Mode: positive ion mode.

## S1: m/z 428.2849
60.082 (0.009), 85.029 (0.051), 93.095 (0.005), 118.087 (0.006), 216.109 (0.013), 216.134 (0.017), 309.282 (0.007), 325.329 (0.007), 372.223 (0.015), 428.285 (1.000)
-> Losses from the precursor: C4H8 to 372.223. By mass alone: 118.087 C5H12NO2+, 85.029 C4H5O2+, 60.082 C3H10N+. Commonly read as 85.029 (the acylcarnitine marker), though other structures fit. Retention 297 s.

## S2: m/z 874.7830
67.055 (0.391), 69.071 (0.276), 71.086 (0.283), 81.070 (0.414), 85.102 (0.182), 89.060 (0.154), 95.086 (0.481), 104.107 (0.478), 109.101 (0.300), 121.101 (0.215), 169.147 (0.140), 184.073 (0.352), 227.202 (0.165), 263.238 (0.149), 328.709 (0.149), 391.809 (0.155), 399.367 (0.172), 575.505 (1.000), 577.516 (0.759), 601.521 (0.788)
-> By mass alone: 121.101 C9H13+, 109.101 C8H13+, 104.107 C5H14NO+, 95.086 C7H11+, 89.060 C4H9O2+, 85.102 C6H13+, 81.070 C6H9+, 71.086 C5H11+, 69.071 C5H9+, 67.055 C5H7+. Commonly read as 104.107 (choline), 89.060 (polyethylene glycol unit), though other structures fit. Retention 284 s.

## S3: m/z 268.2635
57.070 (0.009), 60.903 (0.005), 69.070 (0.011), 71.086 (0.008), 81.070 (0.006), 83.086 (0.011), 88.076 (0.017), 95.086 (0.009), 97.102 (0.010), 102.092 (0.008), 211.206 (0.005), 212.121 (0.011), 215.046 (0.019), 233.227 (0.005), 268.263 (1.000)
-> Ion formula C17H34NO+; adduct and structure open. This scan alone may not settle the call. Confidence 0.95. Retention 278 s.
Peak formulas, by exact mass: 268.263: precursor; 233.227: C17H29+ loss of H2O + NH3; 211.206: C14H27O+ loss of C3H7N; 102.092: C5H12NO+; 97.102: C7H13+; 95.086: C7H11+; 88.076: C4H10NO+; 83.086: C6H11+; 81.070: C6H9+; 71.086: C5H11+; 69.070: C5H9+; 57.070: C4H9+
Chance of each structure for C17H33NO [M+H]+: azacyclooctadecan-2-one, O=C1CCCCCCCCCCCCCCCCN1 43%; not listed 57%

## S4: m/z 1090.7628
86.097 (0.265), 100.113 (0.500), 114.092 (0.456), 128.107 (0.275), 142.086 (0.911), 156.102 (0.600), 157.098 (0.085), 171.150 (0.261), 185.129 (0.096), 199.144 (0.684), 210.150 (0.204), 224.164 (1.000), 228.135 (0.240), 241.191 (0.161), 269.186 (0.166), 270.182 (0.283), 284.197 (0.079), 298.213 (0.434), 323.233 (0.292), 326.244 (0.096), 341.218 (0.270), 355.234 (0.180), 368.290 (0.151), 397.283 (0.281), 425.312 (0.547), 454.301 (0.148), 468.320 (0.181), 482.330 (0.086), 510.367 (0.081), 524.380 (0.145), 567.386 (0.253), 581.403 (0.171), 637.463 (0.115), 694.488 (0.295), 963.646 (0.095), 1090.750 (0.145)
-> Ion C55H100N11O11+, likely [M+H]+ of C55H99N11O11; structure open. Confidence 0.78. Retention 313 s.
Peak formulas, by exact mass: 368.290: C16H34N9O+; 323.233: C18H31N2O3+; 298.213: C15H28N3O3+; 284.197: C14H26N3O3+; 270.182: C13H24N3O3+; 269.186: C14H25N2O3+; 228.135: C10H18N3O3+; 210.150: C12H20NO2+; 199.144: C10H19N2O2+; 185.129: C9H17N2O2+; 171.150: C9H19N2O+; 157.098: C7H13N2O2+; 156.102: C8H14NO2+; 142.086: C7H12NO2+; 128.107: C7H14NO+; 114.092: C6H12NO+; 100.113: C6H14N+; 86.097: C5H12N+
Chance of each structure for C55H99N11O11 [M+H]+: CCC1NC(=O)CN(C)C(=O)C(C(C)C)N(C)C(=O)C(CC(C)C)N(C)C(=O)C(CC(C)C)N(C)C(=O)C(C)NC(=O)C(C)NC(=O)C(CC(C)C)N(C)C(=O)C(C(C)C)NC(=O)C(CC(C)C)N(C)C(=O)CN(C)C1=O 17%; not listed 83%

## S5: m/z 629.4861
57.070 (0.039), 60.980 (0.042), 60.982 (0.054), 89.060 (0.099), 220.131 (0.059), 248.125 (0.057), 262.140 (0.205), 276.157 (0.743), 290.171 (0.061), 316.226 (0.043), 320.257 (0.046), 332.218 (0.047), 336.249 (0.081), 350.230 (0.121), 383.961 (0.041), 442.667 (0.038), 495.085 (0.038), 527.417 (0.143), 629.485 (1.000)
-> By mass alone: 89.060 C4H9O2+, 57.070 C4H9+. Retention 305 s.

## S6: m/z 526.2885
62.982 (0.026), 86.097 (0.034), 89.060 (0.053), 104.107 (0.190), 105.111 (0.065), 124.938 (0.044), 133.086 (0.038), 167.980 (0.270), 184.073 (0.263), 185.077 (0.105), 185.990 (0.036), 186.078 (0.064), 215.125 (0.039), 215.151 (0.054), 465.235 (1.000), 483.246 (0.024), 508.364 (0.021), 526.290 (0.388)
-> By mass alone: 104.107 C5H14NO+, 89.060 C4H9O2+. Commonly read as 104.107 (choline), though other structures fit. Retention 301 s.

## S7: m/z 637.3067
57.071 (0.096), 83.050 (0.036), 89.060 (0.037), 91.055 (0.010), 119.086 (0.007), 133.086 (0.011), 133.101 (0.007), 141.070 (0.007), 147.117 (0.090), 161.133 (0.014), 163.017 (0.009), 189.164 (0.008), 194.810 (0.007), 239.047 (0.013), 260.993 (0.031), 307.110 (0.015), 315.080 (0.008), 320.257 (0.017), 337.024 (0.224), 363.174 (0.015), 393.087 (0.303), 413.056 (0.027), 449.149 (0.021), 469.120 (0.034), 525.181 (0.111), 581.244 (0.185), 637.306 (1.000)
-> Tentatively CC(C)(C)c1ccc(OP2(=O)OCC3(CO2)COP(=O)(Oc2ccc(C(C)(C)C)cc2C(C)(C)C)OC3)c(C(C)(C)C)c1 (C33H50O8P2, [M+H]+). Confidence 0.63. Retention 304 s.
Peak formulas, by exact mass: 637.306: precursor; 581.244: C29H43O8P2+ loss of C4H8; 525.181: C25H35O8P2+; 469.120: C21H27O8P2+; 449.149: C19H31O8P2+; 413.056: C17H19O8P2+; 393.087: C15H23O8P2+; 363.174: C20H28O4P+; 337.024: C11H15O8P2+; 307.110: C16H20O4P+; 260.993: C5H11O8P2+; 239.047: C11H12O4P+; 161.133: C12H17+; 147.117: C11H15+; 83.050: C5H7O+; 57.071: C4H9+
Chance of each structure for C33H50O8P2 [M+H]+: CC(C)(C)c1ccc(OP2(=O)OCC3(CO2)COP(=O)(Oc2ccc(C(C)(C)C)cc2C(C)(C)C)OC3)c(C(C)(C)C)c1 63%; not listed 37%

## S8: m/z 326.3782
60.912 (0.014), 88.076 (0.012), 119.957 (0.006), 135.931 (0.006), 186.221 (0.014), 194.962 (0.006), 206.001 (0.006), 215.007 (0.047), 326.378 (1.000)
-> Ion formula C22H48N+; adduct and structure open. This scan alone may not settle the call. Retention 306 s.

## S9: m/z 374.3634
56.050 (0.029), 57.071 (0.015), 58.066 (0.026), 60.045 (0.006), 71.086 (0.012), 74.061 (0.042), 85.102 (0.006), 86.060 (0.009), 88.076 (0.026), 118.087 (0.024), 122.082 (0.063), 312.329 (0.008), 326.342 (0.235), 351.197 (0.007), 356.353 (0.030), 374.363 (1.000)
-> Tentatively N,N-bis(2-hydroxyethyl)octadecan-1-amine oxide, CCCCCCCCCCCCCCCCCC[N+]([O-])(CCO)CCO or a related isomer (C22H47NO3, [M+H]+). Likely class: Organonitrogen compounds. Confidence 0.60. Retention 280 s.
Peak formulas, by exact mass: 374.363: precursor; 356.353: C22H46NO2+ loss of H2O; 326.342: C21H44NO+ loss of CH4O2; 122.082: C4H12NO3+; 118.087: C5H12NO2+; 88.076: C4H10NO+; 74.061: C3H8NO+; 71.086: C5H11+; 58.066: C3H8N+; 57.071: C4H9+; 56.050: C3H6N+
Chance of each structure for C22H47NO3 [M+H]+: N,N-bis(2-hydroxyethyl)octadecan-1-amine oxide, CCCCCCCCCCCCCCCCCC[N+]([O-])(CCO)CCO 60%; not listed 40%

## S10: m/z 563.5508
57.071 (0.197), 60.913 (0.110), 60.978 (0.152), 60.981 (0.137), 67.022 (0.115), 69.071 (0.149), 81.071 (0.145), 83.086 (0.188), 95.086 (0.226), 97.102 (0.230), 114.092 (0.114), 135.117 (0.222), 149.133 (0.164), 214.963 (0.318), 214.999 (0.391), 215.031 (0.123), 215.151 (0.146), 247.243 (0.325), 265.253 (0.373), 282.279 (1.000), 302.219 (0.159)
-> Ion formula probably C36H71N2O2+. Retention 285 s.

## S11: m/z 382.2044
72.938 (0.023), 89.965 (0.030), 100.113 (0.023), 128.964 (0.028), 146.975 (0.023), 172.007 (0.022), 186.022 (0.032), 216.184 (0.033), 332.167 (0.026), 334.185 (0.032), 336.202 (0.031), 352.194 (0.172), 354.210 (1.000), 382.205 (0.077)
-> Ranked ion formulas (unconfirmed): C20H32NO4S+ 0.74. Top candidate: [M+H]+ of C20H31NO4S. If C20H32NO4S+: assigned ions: 354.210 C19H32NO3S+, 352.194 C19H30NO3S+. Losses from the precursor: CO to 354.210, CH2O to 352.194. Retention 280 s.

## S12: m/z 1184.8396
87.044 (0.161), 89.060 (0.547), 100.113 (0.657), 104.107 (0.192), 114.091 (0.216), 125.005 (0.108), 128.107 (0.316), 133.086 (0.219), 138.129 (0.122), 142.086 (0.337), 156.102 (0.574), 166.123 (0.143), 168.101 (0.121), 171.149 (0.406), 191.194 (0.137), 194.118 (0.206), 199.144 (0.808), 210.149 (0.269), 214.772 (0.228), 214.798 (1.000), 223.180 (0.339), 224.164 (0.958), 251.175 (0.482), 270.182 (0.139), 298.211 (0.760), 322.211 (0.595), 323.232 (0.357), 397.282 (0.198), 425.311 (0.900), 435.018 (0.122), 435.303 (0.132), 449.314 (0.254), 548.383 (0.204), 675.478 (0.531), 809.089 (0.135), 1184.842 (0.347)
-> Ion formula C62H110N11O11+; adduct and structure open. Confidence 0.92. Retention 293 s.
Peak formulas, by exact mass: 1184.842: precursor; 435.303: C28H39N2O2+; 323.232: C14H27N8O+; 322.211: C13H24N9O+; 298.211: C11H24N9O+; 270.182: C13H24N3O3+; 251.175: C14H23N2O2+; 223.180: C13H23N2O+; 210.149: C10H18N4O+•; 199.144: C10H19N2O2+; 194.118: C11H16NO2+; 171.149: C9H19N2O+; 166.123: C10H16NO+; 156.102: C8H14NO2+; 138.129: C9H16N+; 128.107: C7H14NO+; 114.091: C6H12NO+; 104.107: C5H14NO+; 100.113: C6H14N+; 87.044: C4H7O2+

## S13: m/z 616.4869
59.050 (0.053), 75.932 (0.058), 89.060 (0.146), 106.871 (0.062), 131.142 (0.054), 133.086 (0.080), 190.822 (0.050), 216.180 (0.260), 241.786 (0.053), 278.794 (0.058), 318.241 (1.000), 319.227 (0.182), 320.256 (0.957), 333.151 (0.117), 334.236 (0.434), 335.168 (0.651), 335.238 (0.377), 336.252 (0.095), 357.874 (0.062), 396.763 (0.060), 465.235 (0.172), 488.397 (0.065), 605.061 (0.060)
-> By mass alone: 89.060 C4H9O2+, 59.050 C3H7O+. Retention 298 s.

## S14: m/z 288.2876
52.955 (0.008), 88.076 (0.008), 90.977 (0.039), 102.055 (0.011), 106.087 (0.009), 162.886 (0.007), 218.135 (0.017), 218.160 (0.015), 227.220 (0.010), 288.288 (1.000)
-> By mass alone: 88.076 C4H10NO+. Retention 310 s.

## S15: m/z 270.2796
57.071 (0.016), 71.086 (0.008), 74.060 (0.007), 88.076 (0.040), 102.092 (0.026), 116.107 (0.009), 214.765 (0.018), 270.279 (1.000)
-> Tentatively Heptadecanamide, CCCCCCCCCCCCCCCCC(N)=O or a related isomer (C17H35NO, [M+H]+). Likely class: Fatty Acyls. Confidence 0.57. Retention 304 s.
Peak formulas, by exact mass: 270.279: precursor; 116.107: C6H14NO+; 102.092: C5H12NO+; 88.076: C4H10NO+; 74.060: C3H8NO+; 71.086: C5H11+; 57.071: C4H9+
Chance of each structure for C17H35NO [M+H]+: Heptadecanamide, CCCCCCCCCCCCCCCCC(N)=O 57%; not listed 43%

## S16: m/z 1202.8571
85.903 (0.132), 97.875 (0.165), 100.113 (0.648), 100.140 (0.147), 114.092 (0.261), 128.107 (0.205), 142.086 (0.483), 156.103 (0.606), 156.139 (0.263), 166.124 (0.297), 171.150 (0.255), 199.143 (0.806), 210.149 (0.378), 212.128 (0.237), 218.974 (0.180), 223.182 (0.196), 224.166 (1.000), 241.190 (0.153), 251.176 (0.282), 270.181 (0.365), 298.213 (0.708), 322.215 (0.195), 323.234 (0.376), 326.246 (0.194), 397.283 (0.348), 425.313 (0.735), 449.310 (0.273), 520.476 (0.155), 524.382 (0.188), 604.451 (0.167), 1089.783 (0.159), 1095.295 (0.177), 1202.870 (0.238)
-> By mass alone: 171.150 C9H19N2O+, 166.124 C10H16NO+, 156.139 C9H18NO+, 156.103 C8H14NO2+, 128.107 C7H14NO+, 114.092 C6H12NO+, 100.113 C6H14N+. Retention 303 s.

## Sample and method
Organism or sample type: Mus musculus
Acquired on: Thermo Q Exactive HF-X Orbitrap
Preparation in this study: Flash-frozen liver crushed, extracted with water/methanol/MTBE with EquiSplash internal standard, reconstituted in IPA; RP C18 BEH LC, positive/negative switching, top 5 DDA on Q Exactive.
Extract: water/methanol/MTBE liquid-liquid partition
Strain: C57BL/6J
Genotype: p53 K316P mutant
Material: liver
Method: reversed phase C18 lipidomics, positive/negative switching
Data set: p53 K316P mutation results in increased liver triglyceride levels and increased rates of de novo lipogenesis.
